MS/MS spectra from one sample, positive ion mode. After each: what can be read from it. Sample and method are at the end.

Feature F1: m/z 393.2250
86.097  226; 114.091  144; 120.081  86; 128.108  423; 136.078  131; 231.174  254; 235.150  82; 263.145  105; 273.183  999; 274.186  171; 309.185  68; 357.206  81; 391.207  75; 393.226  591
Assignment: Mass differences fit C6H10O5 to 231.174. By mass alone: 136.078 C8H10NO+, 120.081 C8H10N+, 86.097 C5H12N+. Often a marker: 86.097 (leucine or isoleucine immonium); isomers are possible. Retention time: 2.7 min.

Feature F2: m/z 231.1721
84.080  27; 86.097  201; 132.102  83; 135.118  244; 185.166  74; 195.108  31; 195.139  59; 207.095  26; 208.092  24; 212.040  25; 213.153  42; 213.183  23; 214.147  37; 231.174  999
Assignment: Mass differences fit NH3 to 214.147, CH2O2 to 185.166. Ranked ion formulas (unconfirmed): C11H23N2O3+ (score 0.87, explains 48%). If right, neutral C11H22N2O3, [M+H]+. Under C11H23N2O3+: peaks explained: 185.166 C10H21N2O+, 135.118 C10H15+, 132.102 C6H14NO2+, 86.097 C5H12N+, 84.080 C5H10N+. Retention time: 2.6 min.

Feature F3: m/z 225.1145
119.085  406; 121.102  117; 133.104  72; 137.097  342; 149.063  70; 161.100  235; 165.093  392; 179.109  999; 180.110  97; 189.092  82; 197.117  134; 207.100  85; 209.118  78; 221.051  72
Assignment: Best ion formula, uncertain: C12H17O4+. (p = 0.86). Retention time: 2.7 min.
Fragment ions: m/z 197.117 C11H17O3+; m/z 189.092 C12H13O2+; m/z 165.093 C10H13O2+; m/z 137.097 C9H13O+; m/z 121.102 C9H13+; m/z 119.085 C9H11+

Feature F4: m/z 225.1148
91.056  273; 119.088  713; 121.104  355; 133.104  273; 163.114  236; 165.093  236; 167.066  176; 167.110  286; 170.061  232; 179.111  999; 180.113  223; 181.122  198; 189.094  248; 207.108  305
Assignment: Best ion formula, uncertain: C12H17O4+. A better scan would help confirm this. Some main peaks are unassigned, so the spectrum may be mixed. Retention time: 2.7 min.

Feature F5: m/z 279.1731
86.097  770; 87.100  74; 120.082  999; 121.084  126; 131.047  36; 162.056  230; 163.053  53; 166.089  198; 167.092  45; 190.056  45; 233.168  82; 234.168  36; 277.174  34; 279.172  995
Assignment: Tentatively H-Leu-Phe-OH, CC(C)CC(N)C(=O)NC(Cc1ccccc1)C(=O)O or a related isomer (C15H22N2O3, [M+H]+). Likely class: Carboxylic acids and derivatives. A better scan would help confirm this. (p = 0.53). Retention time: 2.7 min.
Fragment ions: m/z 279.172 C15H23N2O3+ (precursor); m/z 233.168 C14H21N2O+; m/z 162.056 C9H8NO2+; m/z 120.082 C8H10N+; m/z 86.097 C5H12N+
Possible structures for C15H22N2O3 [M+H]+ (probability): H-Leu-Phe-OH, CC(C)CC(N)C(=O)NC(Cc1ccccc1)C(=O)O 0.38; H-Ile-Phe, CCC(C)C(N)C(=O)NC(Cc1ccccc1)C(=O)O 0.12; none of these 0.50

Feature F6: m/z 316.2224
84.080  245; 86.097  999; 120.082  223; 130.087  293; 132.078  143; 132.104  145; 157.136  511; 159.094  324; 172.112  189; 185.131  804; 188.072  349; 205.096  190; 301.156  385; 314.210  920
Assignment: By mass alone: 132.104 C6H14NO2+, 86.097 C5H12N+. Often a marker: 86.097 (leucine or isoleucine immonium); isomers are possible. Retention time: 2.7 min.

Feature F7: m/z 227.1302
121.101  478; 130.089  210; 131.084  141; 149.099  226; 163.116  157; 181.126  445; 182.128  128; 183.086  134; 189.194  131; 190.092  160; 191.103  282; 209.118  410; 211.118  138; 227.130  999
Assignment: Mass differences fit CH2O2 to 181.126. Retention time: 2.6 min.

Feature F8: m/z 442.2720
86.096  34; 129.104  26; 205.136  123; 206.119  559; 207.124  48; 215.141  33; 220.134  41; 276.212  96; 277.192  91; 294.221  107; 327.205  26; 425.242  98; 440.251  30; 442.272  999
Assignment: Ion C25H36N3O4+, likely [M+H]+ of C25H35N3O4; structure open. Likely class: Phenols. (p = 0.85). Retention time: 2.6 min.
Fragment ions: m/z 442.272 C25H36N3O4+ (precursor); m/z 277.192 C16H25N2O2+; m/z 220.134 C13H18NO2+; m/z 215.141 C10H19N2O3+; m/z 206.119 C12H16NO2+; m/z 205.136 C12H17N2O+; m/z 129.104 C6H13N2O+; m/z 86.096 C5H12N+
Possible structures for C25H35N3O4 [M+H]+ (probability): NCCCCN(CCCNC(=O)CCc1ccc(O)cc1)C(=O)CCc1ccc(O)cc1 (in silico) 0.11; O=C(CCc1ccc(O)cc1)NCCCCNCCCNC(=O)CCc1ccc(O)cc1 (in silico) 0.05; none of these 0.84

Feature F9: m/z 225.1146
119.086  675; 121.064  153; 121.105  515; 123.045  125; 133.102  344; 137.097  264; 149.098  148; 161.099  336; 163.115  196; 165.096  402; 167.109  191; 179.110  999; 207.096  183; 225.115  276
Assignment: Best ion formula, uncertain: C12H17O4+. Retention time: 2.7 min.

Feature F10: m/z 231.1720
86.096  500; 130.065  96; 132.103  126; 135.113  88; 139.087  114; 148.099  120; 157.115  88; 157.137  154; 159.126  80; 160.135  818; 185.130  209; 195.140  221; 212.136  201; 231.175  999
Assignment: Mass differences fit C2H6O to 185.130. By mass alone: 135.113 C5H15N2O2+, 86.096 C5H12N+. Often a marker: 86.096 (leucine or isoleucine immonium); isomers are possible. Retention time: 2.7 min.

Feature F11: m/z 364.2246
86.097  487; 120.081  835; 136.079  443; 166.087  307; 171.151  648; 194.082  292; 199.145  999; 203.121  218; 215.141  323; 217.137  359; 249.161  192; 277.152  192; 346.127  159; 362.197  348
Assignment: Tentatively Phe-Val-Val, CC(C)C(NC(=O)C(NC(=O)C(N)Cc1ccccc1)C(C)C)C(=O)O or a related isomer (C19H29N3O4, [M+H]+). A better scan would help confirm this. (p = 0.51). Retention time: 2.8 min.
Fragment ions: m/z 249.161 C14H21N2O2+; m/z 215.141 C10H19N2O3+; m/z 199.145 C10H19N2O2+; m/z 194.082 C10H12NO3+; m/z 171.151 C9H19N2O+; m/z 166.087 C9H12NO2+; m/z 120.081 C8H10N+; m/z 86.097 C5H12N+
Possible structures for C19H29N3O4 [M+H]+ (probability): Phe-Val-Val, CC(C)C(NC(=O)C(NC(=O)C(N)Cc1ccccc1)C(C)C)C(=O)O 0.20; none of these 0.80

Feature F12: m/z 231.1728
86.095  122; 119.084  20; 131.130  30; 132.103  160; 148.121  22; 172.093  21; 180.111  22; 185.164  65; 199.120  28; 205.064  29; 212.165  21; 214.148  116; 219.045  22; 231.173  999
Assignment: Ion formula C11H23N2O3+; adduct and structure open. A better scan would help confirm this. Retention time: 2.6 min.

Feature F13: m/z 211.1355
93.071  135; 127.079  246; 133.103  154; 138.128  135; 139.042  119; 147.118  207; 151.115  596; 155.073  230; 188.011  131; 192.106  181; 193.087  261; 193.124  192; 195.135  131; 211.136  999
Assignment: Mass differences fit H2O to 193.124, C4H8 to 155.073, C2H4O2 to 151.115, CH2O2 + H2O to 147.118. By mass alone: 147.118 C11H15+, 133.103 C10H13+, 93.071 C7H9+. Retention time: 2.7 min.

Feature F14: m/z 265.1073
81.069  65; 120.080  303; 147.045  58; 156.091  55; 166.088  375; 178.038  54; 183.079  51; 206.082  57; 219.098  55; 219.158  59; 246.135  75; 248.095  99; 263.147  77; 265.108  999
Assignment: Unassigned. Retention time: 2.7 min.

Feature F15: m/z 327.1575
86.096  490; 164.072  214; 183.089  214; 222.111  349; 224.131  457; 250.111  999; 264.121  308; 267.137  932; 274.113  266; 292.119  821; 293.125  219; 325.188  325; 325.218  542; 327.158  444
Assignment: Ion formula C15H23N2O6+; adduct and structure open. A better scan would help confirm this. (p = 0.95). Retention time: 2.7 min.
Fragment ions: m/z 327.158 C15H23N2O6+ (precursor); m/z 292.119 C15H18NO5+; m/z 267.137 C13H19N2O4+; m/z 250.111 C13H16NO4+; m/z 224.131 C12H18NO3+; m/z 183.089 C6H15O6+; m/z 164.072 C9H10NO2+; m/z 86.096 C5H12N+

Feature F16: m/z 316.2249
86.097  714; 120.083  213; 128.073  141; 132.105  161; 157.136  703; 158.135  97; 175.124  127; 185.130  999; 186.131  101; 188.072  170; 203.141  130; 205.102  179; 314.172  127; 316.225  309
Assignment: Best ion formula, uncertain: C15H30N3O4+. A better scan would help confirm this. Retention time: 2.6 min.

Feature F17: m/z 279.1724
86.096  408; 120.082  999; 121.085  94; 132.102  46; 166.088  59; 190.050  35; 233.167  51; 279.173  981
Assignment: Tentatively H-Phe-Leu-OH, CC(C)CC(NC(=O)C(N)Cc1ccccc1)C(=O)O or a related isomer (C15H22N2O3, [M+H]+). Likely class: Carboxylic acids and derivatives. (p = 0.55). Retention time: 2.6 min.
Fragment ions: m/z 279.173 C15H23N2O3+ (precursor); m/z 233.167 C14H21N2O+; m/z 166.088 C9H12NO2+; m/z 132.102 C6H14NO2+; m/z 120.082 C8H10N+; m/z 86.096 C5H12N+

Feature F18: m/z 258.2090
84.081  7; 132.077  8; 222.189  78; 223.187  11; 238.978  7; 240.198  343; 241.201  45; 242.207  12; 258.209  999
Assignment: Ion C14H28NO3+, likely [M+H]+ of C14H27NO3; structure open. A better scan would help confirm this. (p = 0.73). Retention time: 2.6 min.
Fragment ions: m/z 258.209 C14H28NO3+ (precursor); m/z 240.198 C14H26NO2+

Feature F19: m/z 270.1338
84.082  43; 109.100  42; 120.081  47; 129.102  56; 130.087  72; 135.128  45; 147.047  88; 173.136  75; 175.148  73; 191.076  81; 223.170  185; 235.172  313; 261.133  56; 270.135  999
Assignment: Ion formula C11H21NNaO5+; adduct and structure open. This ion alone may not settle the call. Retention time: 2.6 min.

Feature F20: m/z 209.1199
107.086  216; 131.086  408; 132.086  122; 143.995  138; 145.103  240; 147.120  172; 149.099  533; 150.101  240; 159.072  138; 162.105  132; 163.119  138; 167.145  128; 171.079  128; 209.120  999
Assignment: Mass differences fit C2H4O2 to 149.099, CH2O2 + H2O to 145.103. By mass alone: 107.086 C8H11+. Retention time: 2.8 min.

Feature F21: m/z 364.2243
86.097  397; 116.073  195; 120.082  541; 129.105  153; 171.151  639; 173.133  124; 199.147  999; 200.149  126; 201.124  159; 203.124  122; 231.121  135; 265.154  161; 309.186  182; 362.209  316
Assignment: Ion C19H30N3O4+, likely [M+H]+ of C19H29N3O4; structure open. Retention time: 2.7 min.

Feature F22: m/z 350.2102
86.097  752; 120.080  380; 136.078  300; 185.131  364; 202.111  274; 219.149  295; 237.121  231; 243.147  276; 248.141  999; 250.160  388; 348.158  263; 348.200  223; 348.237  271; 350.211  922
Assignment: Ion C18H28N3O4+, likely [M+H]+ of C18H27N3O4; structure open. A better scan would help confirm this. (p = 0.73). Retention time: 2.8 min.
Fragment ions: m/z 350.211 C18H28N3O4+ (precursor); m/z 248.141 C13H18N3O2+; m/z 219.149 C13H19N2O+; m/z 185.131 C9H17N2O2+; m/z 120.080 C8H10N+; m/z 86.097 C5H12N+
Possible structures for C18H27N3O4 [M+H]+ (probability): Leu-Ala-Phe, CC(C)CC(N)C(=O)NC(C)C(=O)NC(Cc1ccccc1)C(=O)O 0.11; Ala-Leu-Phe, CC(C)CC(NC(=O)C(C)N)C(=O)NC(Cc1ccccc1)C(=O)O 0.08; Ala-Ile-Phe, CCC(C)C(NC(=O)C(C)N)C(=O)NC(Cc1ccccc1)C(=O)O 0.08; Ile-Ala-Phe, CCC(C)C(N)C(=O)NC(C)C(=O)NC(Cc1ccccc1)C(=O)O 0.07; none of these 0.66

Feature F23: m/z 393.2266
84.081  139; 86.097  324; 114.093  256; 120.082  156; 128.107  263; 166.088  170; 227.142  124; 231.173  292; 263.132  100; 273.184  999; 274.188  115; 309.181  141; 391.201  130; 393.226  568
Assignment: Mass differences fit C6H10O5 to 231.173. By mass alone: 120.082 C8H10N+, 114.093 C6H12NO+, 86.097 C5H12N+, 84.081 C5H10N+. Often a marker: 120.082 (phenylalanine immonium), 86.097 (leucine or isoleucine immonium); isomers are possible. Retention time: 2.7 min.

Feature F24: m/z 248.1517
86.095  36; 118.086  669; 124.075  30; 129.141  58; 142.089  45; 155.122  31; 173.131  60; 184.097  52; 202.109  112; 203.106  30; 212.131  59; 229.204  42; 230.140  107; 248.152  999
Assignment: [M+H]+ of C11H21NO5; best candidate, uncertain: CCOC(=O)CCNC(=O)C(O)C(C)(C)CO. Likely class: Carboxylic acids and derivatives. A better scan would help confirm this. (p = 0.69). Retention time: 2.6 min.
Fragment ions: m/z 248.152 C11H22NO5+ (precursor); m/z 230.140 C11H20NO4+; m/z 202.109 C9H16NO4+; m/z 184.097 C9H14NO3+; m/z 124.075 C7H10NO+; m/z 118.086 C5H12NO2+
Possible structures for C11H21NO5 [M+H]+ (probability): CCOC(=O)CCNC(=O)C(O)C(C)(C)CO 0.69; none of these 0.31

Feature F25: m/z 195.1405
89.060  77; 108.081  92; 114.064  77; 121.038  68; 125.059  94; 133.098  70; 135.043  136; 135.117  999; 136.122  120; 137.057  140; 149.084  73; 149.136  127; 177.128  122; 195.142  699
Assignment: Mass differences fit CH2O2 to 149.136. By mass alone: 135.117 C10H15+. Retention time: 2.6 min.

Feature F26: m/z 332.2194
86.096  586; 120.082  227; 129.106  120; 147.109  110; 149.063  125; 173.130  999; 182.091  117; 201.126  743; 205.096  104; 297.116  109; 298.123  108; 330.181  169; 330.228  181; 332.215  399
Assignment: Best ion formula, uncertain: C15H30N3O5+. (p = 0.57). Retention time: 2.6 min.
Fragment ions: m/z 201.126 C9H17N2O3+; m/z 173.130 C8H17N2O2+; m/z 120.082 C8H10N+; m/z 86.096 C5H12N+
Possible structures for C15H29N3O5 [M+H]+ (probability): Ser-Leu-Leu, CC(C)CC(NC(=O)C(CC(C)C)NC(=O)C(N)CO)C(=O)O 0.21; Ser-Ile-Ile, CCC(C)C(NC(=O)C(NC(=O)C(N)CO)C(C)CC)C(=O)O 0.09; Ser-Ile-Leu, CCC(C)C(NC(=O)C(N)CO)C(=O)NC(CC(C)C)C(=O)O 0.08; Ser-Leu-Ile, CCC(C)C(NC(=O)C(CC(C)C)NC(=O)C(N)CO)C(=O)O 0.06; Thr-Val-Ile, CCC(C)C(NC(=O)C(NC(=O)C(N)C(C)O)C(C)C)C(=O)O 0.03; none of these 0.53

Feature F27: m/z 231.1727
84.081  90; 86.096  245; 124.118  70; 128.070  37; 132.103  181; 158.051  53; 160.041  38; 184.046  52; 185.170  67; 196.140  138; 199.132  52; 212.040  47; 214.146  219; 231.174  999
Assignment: Mass differences fit NH3 to 214.146. Ranked ion formulas (unconfirmed): C11H23N2O3+ (score 0.52, explains 44%). If right, neutral C11H22N2O3, [M+H]+. Under C11H23N2O3+: main product ions: 214.146 C11H20NO3+, 132.103 C6H14NO2+, 128.070 C6H10NO2+, 86.096 C5H12N+, 84.081 C5H10N+. Retention time: 2.6 min.

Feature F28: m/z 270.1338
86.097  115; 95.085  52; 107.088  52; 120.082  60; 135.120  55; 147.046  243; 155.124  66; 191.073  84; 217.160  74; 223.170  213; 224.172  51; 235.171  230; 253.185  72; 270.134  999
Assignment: Ion formula C11H21NNaO5+; adduct and structure open. This ion alone may not settle the call. Retention time: 2.6 min.

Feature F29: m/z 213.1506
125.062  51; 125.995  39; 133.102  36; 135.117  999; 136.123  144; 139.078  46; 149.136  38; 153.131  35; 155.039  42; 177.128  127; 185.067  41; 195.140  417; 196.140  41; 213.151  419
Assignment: Ion C12H21O3+, likely [M+H]+ of C12H20O3; structure open. A better scan would help confirm this. (p = 0.90). Retention time: 2.6 min.
Fragment ions: m/z 213.151 C12H21O3+ (precursor); m/z 195.140 C12H19O2+; m/z 177.128 C12H17O+; m/z 135.117 C10H15+; m/z 125.062 C7H9O2+
Possible structures for C12H20O3 [M+H]+ (probability): cucurbic acid, CCC=CCC1C(O)CCC1CC(=O)O 0.24; none of these 0.76

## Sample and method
Species: Mus musculus
Instrument: maXis
Sample metadata: health: NASH, adenomas, CD8KO; time: 11 months; method: reverse phase C18, ESI positive, maXis Impact HD; antibiotics: none; extract: ethanol-water (9:1); genotype: Cd8a knockout; material: feces; treatment: normal chow diet; strain: C57Bl/6
Dataset: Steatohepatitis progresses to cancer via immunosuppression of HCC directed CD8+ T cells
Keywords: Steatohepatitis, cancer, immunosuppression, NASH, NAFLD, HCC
